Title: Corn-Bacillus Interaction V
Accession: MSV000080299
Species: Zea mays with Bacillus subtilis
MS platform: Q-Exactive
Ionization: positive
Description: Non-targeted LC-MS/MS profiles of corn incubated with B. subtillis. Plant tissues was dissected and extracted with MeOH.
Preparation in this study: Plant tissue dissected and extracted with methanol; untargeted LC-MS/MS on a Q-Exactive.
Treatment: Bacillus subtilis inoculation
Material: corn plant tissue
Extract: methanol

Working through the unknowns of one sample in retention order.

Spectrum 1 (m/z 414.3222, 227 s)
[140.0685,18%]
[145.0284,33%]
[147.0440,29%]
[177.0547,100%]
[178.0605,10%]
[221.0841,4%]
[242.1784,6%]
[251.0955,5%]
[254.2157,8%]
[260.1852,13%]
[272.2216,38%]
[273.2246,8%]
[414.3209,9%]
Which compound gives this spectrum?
Best ion formula, uncertain: C23H44NO5+.
Assigned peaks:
145.0284: C9H5O2+
147.0440: C9H7O2+
177.0547: C10H9O3+
260.1852: C13H26NO4+ (C10H18O lost)
272.2216: C15H30NO3+ (C8H14O2 lost)
414.3209: C23H44NO5+ precursor

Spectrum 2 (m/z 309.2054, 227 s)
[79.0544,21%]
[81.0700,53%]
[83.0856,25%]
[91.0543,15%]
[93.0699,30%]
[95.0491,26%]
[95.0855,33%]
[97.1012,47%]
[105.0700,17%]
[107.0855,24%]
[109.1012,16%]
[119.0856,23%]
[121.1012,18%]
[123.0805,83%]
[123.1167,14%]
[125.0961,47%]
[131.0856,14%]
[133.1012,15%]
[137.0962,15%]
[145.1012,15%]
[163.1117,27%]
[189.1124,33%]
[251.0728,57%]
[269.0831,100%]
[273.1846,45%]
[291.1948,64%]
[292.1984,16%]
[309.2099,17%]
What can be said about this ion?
Ion formula C18H29O4+; adduct and structure open.
Assigned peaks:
79.0544: C6H7+
81.0700: C6H9+
83.0856: C6H11+
91.0543: C7H7+
93.0699: C7H9+
95.0491: C6H7O+
95.0855: C7H11+
97.1012: C7H13+
105.0700: C8H9+
107.0855: C8H11+
109.1012: C8H13+
119.0856: C9H11+ (C9H18O4 lost)
121.1012: C9H13+ (C9H16O4 lost)
123.0805: C8H11O+ (C10H18O3 lost)
123.1167: C9H15+ (C9H14O4 lost)
125.0961: C8H13O+ (C10H16O3 lost)
131.0856: C10H11+ (C8H18O4 lost)
133.1012: C10H13+ (C8H16O4 lost)
137.0962: C9H13O+ (C9H16O3 lost)
145.1012: C11H13+ (C7H16O4 lost)
163.1117: C11H15O+ (C7H14O3 lost)
189.1124: C9H17O4+ (C9H12 lost)
273.1846: C18H25O2+ (2 H2O lost)
291.1948: C18H27O3+ (H2O lost)

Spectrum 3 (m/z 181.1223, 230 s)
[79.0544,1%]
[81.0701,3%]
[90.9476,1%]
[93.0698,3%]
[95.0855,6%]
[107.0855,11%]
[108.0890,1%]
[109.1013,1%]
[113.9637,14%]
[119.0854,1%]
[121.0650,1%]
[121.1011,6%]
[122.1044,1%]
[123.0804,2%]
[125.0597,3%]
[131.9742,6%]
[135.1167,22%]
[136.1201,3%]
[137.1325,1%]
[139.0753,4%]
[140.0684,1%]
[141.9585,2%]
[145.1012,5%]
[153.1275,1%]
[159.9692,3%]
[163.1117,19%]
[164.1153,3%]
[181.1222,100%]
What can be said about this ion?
[M+H]+ of C11H16O2, probably Dihydroactinidiolide, CC1(C)CCCC2(C)OC(=O)C=C12.
Assigned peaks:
79.0544: C6H7+ (C5H10O2 lost)
81.0701: C6H9+ (C5H8O2 lost)
93.0698: C7H9+ (C4H8O2 lost)
95.0855: C7H11+ (C4H6O2 lost)
107.0855: C8H11+ (C3H6O2 lost)
109.1013: C8H13+ (C3H4O2 lost)
119.0854: C9H11+ (C2H6O2 lost)
121.0650: C8H9O+ (C3H8O lost)
121.1011: C9H13+ (C2H4O2 lost)
123.0804: C8H11O+ (C3H6O lost)
125.0597: C7H9O2+ (C4H8 lost)
135.1167: C10H15+ (CH2O2 lost)
137.1325: C10H17+ (CO2 lost)
139.0753: C8H11O2+ (C3H6 lost)
145.1012: C11H13+ (2 H2O lost)
153.1275: C10H17O+ (CO lost)
163.1117: C11H15O+ (H2O lost)
181.1222: C11H17O2+ precursor
Possible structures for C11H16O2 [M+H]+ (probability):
Dihydroactinidiolide, CC1(C)CCCC2(C)OC(=O)C=C12: 81%
other: 19%

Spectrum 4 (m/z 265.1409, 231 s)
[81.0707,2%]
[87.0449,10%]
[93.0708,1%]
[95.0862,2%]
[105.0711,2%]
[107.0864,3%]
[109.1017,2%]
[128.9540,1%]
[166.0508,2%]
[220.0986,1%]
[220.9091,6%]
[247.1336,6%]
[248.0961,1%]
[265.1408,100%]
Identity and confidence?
Best ion formula, uncertain: C13H22NaO4+. A better scan would help confirm this.

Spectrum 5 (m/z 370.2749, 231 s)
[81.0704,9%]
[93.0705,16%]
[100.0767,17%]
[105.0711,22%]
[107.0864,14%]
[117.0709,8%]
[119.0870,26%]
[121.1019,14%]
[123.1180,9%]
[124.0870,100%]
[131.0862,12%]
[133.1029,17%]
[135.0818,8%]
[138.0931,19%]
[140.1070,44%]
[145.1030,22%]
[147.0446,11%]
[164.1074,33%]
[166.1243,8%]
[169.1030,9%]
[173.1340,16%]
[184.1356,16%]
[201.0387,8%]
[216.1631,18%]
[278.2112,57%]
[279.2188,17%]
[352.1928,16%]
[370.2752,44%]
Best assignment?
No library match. No confident formula. Fragments with one fitting formula: 164.1074 C10H14NO+, 131.0862 C10H11+, 121.1019 C9H13+, 107.0864 C8H11+, 93.0705 C7H9+, 81.0704 C6H9+.

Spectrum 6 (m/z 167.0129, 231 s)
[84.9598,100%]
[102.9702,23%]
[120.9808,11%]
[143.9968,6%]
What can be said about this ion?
Reads as inorganic or metal-containing ion.

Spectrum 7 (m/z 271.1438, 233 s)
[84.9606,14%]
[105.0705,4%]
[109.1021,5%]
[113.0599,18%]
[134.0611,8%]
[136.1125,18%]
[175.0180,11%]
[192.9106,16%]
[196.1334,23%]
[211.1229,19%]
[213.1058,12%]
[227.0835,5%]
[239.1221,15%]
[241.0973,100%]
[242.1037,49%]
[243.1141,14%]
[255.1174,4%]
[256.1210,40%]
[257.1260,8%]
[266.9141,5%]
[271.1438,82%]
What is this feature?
Ion C16H19N2O2+, likely [M+H]+ of C16H18N2O2; structure open.
Assigned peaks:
105.0705: C8H9+ (C8H10N2O2 lost)
109.1021: C8H13+ (C8H6N2O2 lost)
113.0599: C6H9O2+ (C10H10N2 lost)
134.0611: C8H8NO+ (C8H11NO lost)
136.1125: C9H14N+ (C7H5NO2 lost)
211.1229: C14H15N2+ (C2H4O2 lost)
241.0973: C14H13N2O2+ (C2H6 lost)
243.1141: C14H15N2O2+ (C2H4 lost)
256.1210: C15H16N2O2+•
271.1438: C16H19N2O2+ precursor

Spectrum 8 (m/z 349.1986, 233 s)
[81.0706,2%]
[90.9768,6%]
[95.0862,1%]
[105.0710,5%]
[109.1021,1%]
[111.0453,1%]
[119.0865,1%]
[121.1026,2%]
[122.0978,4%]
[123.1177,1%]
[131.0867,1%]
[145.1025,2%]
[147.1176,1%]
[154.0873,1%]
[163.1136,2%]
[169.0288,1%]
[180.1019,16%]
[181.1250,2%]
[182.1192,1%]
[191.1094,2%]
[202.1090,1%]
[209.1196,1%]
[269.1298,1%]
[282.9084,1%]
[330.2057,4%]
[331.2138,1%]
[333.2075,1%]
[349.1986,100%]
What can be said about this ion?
Best ion formula, uncertain: C18H30NaO5+. Another ion of the same compound would help confirm this.
